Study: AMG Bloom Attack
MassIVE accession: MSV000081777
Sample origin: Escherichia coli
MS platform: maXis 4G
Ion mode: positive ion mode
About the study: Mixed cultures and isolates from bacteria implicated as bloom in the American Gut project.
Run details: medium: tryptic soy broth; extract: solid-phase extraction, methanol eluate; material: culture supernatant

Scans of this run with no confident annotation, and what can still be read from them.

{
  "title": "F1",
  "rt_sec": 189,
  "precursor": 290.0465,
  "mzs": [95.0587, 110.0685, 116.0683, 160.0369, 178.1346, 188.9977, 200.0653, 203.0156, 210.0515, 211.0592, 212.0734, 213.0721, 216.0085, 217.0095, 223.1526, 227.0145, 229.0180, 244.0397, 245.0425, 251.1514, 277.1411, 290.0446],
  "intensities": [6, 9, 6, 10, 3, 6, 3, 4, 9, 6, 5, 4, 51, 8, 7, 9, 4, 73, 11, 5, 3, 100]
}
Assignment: Ion formula C14H12NO4S+; adduct and structure open. A better scan would help confirm this.

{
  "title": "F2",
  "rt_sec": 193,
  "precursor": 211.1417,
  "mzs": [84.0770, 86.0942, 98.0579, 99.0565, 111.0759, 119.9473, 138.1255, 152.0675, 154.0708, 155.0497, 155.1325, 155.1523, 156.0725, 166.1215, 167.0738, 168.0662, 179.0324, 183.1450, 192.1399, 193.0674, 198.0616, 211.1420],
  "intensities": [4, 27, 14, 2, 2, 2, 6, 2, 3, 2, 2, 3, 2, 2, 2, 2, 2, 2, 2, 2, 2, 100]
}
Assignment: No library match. Formula: undetermined. By mass alone: 155.1523 C9H19N2+.

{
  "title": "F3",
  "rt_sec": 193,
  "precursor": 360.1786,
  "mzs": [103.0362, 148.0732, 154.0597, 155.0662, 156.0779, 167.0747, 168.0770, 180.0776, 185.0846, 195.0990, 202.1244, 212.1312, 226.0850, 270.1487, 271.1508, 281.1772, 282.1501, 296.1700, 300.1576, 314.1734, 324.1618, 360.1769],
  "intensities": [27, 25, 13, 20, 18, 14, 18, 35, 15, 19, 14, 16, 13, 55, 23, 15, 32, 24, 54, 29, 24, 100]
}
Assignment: Ion formula probably C20H26NO5+. A better scan would help confirm this. Estimated probability 0.80.
Annotated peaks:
  226.0850 = C14H12NO2+
  270.1487 = C17H20NO2+ (loss of C3H6O3)
  282.1501 = C18H20NO2+ (loss of C2H6O3)
  300.1576 = C18H22NO3+ (loss of C2H4O2)
  314.1734 = C19H24NO3+ (loss of CH2O2)
  324.1618 = C20H22NO3+ (loss of 2 H2O)
  360.1769 = C20H26NO5+ (precursor)

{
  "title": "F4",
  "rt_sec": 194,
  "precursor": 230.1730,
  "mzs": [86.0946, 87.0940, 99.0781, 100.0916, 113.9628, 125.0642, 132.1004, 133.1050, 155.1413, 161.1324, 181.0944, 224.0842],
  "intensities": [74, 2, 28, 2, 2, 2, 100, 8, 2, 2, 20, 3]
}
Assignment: Ion C12H24NO3+, likely [M+H]+ of C12H23NO3; structure open. Likely class: Carboxylic acids and derivatives. A better scan would help confirm this. Estimated probability 0.91.
Annotated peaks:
  86.0946 = C5H12N+
  132.1004 = C6H14NO2+ (loss of C6H10O)

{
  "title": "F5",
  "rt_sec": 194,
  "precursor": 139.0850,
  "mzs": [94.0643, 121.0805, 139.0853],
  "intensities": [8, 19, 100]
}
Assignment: Ion formula C7H11N2O+; adduct and structure open. A better scan would help confirm this.

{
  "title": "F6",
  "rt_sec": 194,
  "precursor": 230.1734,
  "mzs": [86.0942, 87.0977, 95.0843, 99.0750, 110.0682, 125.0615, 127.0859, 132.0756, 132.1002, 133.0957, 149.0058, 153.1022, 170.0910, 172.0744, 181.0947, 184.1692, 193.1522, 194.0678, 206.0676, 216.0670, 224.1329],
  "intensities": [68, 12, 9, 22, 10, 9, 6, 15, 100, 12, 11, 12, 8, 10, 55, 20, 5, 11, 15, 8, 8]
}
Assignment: Ion formula C12H24NO3+; adduct and structure open. A better scan would help confirm this. Some main peaks are unassigned, so the spectrum may be mixed.

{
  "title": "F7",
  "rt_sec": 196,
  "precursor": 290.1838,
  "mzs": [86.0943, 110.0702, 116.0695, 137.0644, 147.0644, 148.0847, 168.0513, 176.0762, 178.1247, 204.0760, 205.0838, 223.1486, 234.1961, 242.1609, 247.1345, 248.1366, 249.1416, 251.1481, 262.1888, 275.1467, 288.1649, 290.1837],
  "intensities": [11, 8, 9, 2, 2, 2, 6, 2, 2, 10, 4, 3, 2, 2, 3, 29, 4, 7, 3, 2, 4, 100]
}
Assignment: Ion formula probably C16H24N3O2+. A better scan would help confirm this. Estimated probability 0.72.
Annotated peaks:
  110.0702 = C5H8N3+
  116.0695 = C5H10NO2+
  204.0760 = C10H10N3O2+ (loss of C6H14)
  234.1961 = C14H24N3+ (loss of C2O2)
  248.1366 = C13H18N3O2+ (loss of C3H6)
  262.1888 = C15H24N3O+ (loss of CO)
  290.1837 = C16H24N3O2+ (precursor)

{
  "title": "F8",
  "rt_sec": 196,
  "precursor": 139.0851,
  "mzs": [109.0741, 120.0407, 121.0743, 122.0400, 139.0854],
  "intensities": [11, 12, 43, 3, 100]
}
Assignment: Ion C7H11N2O+, likely [M+H]+ of C7H10N2O; structure open. A better scan would help confirm this. Estimated probability 0.80.
Annotated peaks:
  109.0741 = C6H9N2+ (loss of CH2O)
  121.0743 = C7H9N2+ (loss of H2O)
  139.0854 = C7H11N2O+ (precursor)

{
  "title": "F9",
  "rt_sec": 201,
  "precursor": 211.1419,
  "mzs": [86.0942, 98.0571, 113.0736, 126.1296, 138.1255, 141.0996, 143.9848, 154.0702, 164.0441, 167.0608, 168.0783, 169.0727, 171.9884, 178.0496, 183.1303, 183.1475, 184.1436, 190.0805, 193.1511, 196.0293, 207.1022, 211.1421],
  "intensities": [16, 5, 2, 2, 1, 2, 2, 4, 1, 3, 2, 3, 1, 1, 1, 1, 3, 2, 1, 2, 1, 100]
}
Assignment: Ion formula C11H19N2O2+; adduct and structure open. A better scan would help confirm this.

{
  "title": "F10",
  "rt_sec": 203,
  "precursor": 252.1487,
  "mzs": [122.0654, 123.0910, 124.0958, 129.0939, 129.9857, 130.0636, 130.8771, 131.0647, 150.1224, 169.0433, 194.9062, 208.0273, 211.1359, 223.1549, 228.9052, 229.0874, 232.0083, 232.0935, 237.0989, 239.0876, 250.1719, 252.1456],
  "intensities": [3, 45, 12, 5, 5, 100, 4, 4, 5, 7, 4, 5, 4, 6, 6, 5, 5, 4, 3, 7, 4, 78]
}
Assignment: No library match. Candidate ion formulas, none certain: C16H18N3+ 0.24.

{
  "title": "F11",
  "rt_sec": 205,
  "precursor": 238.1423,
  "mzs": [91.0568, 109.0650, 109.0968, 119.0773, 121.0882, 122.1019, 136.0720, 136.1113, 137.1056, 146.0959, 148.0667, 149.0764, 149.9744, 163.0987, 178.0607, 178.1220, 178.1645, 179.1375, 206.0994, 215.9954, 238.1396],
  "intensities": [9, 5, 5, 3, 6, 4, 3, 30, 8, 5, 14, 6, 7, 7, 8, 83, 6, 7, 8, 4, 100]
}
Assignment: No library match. Candidate ion formulas, none certain: C13H20NO3+ 0.12. Losses from the precursor: C2H4O2 to 178.1220.

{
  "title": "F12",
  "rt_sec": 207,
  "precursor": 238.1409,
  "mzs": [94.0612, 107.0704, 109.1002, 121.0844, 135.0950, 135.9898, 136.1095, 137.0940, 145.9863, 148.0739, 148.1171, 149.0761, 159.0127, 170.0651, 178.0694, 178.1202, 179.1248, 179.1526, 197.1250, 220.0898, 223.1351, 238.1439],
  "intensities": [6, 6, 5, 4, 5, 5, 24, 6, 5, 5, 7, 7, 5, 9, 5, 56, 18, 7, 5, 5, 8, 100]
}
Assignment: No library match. Formula: undetermined. Losses from the precursor: C2H4O2 to 178.1202. By mass alone: 121.0844 C5H13O3+.

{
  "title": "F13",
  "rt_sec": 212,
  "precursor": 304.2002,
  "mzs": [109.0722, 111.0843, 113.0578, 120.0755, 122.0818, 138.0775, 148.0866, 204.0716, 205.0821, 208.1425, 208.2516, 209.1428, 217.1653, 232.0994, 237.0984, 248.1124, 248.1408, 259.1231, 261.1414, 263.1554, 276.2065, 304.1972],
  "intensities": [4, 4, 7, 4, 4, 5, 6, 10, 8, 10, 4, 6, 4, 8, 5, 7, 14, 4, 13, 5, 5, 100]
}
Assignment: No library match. Formula: undetermined. Losses from the precursor: CO to 276.2065.

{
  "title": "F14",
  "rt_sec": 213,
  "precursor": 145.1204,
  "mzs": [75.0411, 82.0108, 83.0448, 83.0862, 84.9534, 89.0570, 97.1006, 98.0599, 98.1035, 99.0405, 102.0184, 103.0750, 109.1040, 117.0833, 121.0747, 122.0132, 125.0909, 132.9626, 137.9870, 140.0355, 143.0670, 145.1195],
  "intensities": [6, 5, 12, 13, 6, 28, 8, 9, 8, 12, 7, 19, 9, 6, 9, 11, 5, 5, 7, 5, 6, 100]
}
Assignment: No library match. Formula: undetermined. Losses from the precursor: C4H8 to 89.0570. By mass alone: 97.1006 C7H13+.

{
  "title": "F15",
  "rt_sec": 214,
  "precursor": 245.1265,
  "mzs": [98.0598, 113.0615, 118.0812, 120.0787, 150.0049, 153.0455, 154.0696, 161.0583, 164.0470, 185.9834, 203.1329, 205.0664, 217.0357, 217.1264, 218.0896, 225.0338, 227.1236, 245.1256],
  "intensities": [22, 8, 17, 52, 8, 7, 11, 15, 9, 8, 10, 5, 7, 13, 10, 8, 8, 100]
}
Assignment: Ion formula probably C14H17N2O2+. A better scan would help confirm this.

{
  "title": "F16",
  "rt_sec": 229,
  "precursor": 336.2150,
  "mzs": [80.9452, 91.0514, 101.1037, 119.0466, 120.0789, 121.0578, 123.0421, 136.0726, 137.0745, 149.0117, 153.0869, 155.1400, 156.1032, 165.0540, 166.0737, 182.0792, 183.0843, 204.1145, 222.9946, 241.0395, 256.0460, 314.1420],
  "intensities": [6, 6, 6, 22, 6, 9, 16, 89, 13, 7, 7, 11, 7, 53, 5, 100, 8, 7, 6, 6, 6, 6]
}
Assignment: [M+H]+ of C19H29NO4, probably C10:0 N-Acyl Tyrosine, CCCCCCCCCC(=O)NC(Cc1ccc(O)cc1)C(=O)O. Likely class: Carboxylic acids and derivatives. Estimated probability 0.73.
Annotated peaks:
  120.0789 = C8H10N+ phenylalanine immonium
  123.0421 = C7H7O2+
  156.1032 = C8H14NO2+
  165.0540 = C9H9O3+
  182.0792 = C9H12NO3+
Candidates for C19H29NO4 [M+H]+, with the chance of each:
  C10:0 N-Acyl Tyrosine, CCCCCCCCCC(=O)NC(Cc1ccc(O)cc1)C(=O)O 73%
  not listed 27%

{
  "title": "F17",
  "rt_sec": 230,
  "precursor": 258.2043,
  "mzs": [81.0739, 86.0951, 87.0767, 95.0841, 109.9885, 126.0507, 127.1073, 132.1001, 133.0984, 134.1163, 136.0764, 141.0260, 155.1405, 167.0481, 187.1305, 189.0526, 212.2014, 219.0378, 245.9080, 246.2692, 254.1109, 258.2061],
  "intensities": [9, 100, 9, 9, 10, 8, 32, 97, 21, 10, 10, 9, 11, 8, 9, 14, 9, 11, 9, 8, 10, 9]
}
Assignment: Ion C14H28NO3+, likely [M+H]+ of C14H27NO3; structure open. Likely class: Carboxylic acids and derivatives. Estimated probability 0.74.
Annotated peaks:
  86.0951 = C5H12N+
  95.0841 = C7H11+
  132.1001 = C6H14NO2+
  134.1163 = C6H16NO2+
  136.0764 = C8H10NO+
  187.1305 = C10H19O3+ (loss of C4H9N)
  212.2014 = C13H26NO+ (loss of CH2O2)
  258.2061 = C14H28NO3+ (precursor)
Candidates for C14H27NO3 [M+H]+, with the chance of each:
  Leu-C8:0, CCCCCCCC(=O)NC(CC(C)C)C(=O)O 5%
  2-(octanoylamino)hexanoic acid, CCCCCCCC(=O)NC(CCCC)C(=O)O 4%
  3-methyl-2-(octanoylamino)pentanoic acid, CCCCCCCC(=O)NC(C(=O)O)C(C)CC (in silico) 4%
  not listed 87%

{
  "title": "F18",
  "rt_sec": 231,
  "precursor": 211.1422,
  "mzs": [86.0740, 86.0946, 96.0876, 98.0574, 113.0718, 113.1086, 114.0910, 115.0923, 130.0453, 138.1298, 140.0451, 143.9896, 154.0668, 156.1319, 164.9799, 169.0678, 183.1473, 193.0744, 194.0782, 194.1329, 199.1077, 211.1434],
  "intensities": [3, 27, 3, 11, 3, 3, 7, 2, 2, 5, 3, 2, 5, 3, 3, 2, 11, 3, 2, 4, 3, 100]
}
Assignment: Tentatively Cyclo(proline-leucine), CC(C)CC1NC(=O)C2CCCN2C1=O or a related isomer (C11H18N2O2, [M+H]+). Likely class: Carboxylic acids and derivatives. Estimated probability 0.60.
Annotated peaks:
  86.0946 = C5H12N+
  113.0718 = C5H9N2O+ (loss of C6H10O)
  113.1086 = C6H13N2+ (loss of C5H6O2)
  114.0910 = C6H12NO+ (loss of C5H7NO)
  183.1473 = C10H19N2O+ (loss of CO)
  211.1434 = C11H19N2O2+ (precursor)
Candidates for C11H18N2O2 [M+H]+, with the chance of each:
  Cyclo(proline-leucine), CC(C)CC1NC(=O)C2CCCN2C1=O 39%
  not listed 61%

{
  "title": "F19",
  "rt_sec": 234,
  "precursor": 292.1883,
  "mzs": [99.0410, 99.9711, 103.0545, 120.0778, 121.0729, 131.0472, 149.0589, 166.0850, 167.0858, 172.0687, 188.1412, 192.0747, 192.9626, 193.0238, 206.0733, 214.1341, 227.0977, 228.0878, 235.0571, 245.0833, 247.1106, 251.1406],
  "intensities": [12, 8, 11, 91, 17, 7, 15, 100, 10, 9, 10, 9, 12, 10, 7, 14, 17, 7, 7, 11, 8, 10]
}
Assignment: [M+H]+ of C17H25NO3; probably Phe-C8:0, CCCCCCCC(=O)NC(Cc1ccccc1)C(=O)O or a near isomer. Likely class: Carboxylic acids and derivatives. Estimated probability 0.75.
Annotated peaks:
  103.0545 = C8H7+
  131.0472 = C9H7O+
  149.0589 = C9H9O2+
  166.0850 = C9H12NO2+
  188.1412 = C13H18N+
Candidates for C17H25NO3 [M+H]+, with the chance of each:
  Phe-C8:0, CCCCCCCC(=O)NC(Cc1ccccc1)C(=O)O 43%
  not listed 57%

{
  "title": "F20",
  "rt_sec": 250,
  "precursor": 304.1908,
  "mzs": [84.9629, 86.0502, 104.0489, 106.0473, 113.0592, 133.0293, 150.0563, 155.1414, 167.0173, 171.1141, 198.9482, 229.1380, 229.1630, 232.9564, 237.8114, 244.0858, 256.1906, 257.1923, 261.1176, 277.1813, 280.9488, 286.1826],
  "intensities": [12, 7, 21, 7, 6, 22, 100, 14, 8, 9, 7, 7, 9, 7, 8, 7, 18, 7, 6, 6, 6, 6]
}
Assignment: Ion formula probably C18H26NO3+.

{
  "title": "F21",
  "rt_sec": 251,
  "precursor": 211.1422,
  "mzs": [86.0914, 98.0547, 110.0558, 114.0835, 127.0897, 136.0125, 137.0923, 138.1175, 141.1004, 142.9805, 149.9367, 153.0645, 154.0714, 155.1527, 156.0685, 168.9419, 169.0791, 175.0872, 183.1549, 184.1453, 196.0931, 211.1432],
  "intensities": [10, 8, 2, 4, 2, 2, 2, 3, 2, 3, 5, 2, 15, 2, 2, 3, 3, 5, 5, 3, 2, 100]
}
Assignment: Ion formula C11H19N2O2+; adduct and structure open. A better scan would help confirm this.

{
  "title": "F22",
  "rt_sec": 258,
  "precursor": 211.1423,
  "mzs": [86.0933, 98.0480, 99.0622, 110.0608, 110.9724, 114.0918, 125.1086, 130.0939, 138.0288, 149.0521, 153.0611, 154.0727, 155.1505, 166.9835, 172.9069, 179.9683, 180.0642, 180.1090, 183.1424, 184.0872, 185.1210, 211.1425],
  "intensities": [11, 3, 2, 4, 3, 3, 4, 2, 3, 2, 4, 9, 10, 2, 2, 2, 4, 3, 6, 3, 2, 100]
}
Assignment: Ion formula C11H19N2O2+; adduct and structure open. A better scan would help confirm this.
